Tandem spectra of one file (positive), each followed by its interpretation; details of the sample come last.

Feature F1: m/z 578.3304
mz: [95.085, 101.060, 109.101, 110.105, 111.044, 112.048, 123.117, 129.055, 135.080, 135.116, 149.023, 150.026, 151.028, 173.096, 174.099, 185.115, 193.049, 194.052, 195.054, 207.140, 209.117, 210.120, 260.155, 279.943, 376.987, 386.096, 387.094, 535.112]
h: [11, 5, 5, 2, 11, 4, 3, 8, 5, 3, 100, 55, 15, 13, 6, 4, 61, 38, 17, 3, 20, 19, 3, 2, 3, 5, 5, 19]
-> Best ion formula, uncertain: C31H48NO9+. Retention time: 11.0 min.
Fragment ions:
95.085 C7H11+
101.060 C5H9O2+
109.101 C8H13+
111.044 C6H7O2+
129.055 C6H9O3+
135.080 C9H11O+
149.023 C8H5O3+
173.096 C12H13O+
193.049 C10H9O4+
209.117 C12H17O3+

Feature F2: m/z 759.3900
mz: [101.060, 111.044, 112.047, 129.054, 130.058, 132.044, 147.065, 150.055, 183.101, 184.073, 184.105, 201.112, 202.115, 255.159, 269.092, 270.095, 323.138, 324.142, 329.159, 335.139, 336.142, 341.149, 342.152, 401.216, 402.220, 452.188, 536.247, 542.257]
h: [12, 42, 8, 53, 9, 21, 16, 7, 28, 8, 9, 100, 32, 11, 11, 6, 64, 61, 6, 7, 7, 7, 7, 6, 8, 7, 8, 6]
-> Low-mass fragments fit 129.054 C6H9O3+, 111.044 C6H7O2+, 101.060 C5H9O2+. Retention time: 11.1 min.

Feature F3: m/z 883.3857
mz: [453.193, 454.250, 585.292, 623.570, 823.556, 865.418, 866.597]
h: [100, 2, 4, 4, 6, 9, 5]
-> Best ion formula, uncertain: C48H60NaO14+. Retention time: 11.1 min.
Fragment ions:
453.193 C17H34NaO12+

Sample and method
Species: Homo sapiens
Instrument: LTQ Orbitrap Velos
Study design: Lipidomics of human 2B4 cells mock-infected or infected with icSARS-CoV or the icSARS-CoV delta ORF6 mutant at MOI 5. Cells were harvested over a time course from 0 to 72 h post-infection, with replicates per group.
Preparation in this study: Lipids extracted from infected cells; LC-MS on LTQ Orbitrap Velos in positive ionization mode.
Material: cells
Strain: 2B4
Dose: MOI 5
Time: 48 h post-infection
Method: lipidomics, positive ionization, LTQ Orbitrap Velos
Treatment: icSARS-CoV delta ORF6 mutant infection
Study: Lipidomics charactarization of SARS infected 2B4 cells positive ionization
Tags: proteomics
Accession: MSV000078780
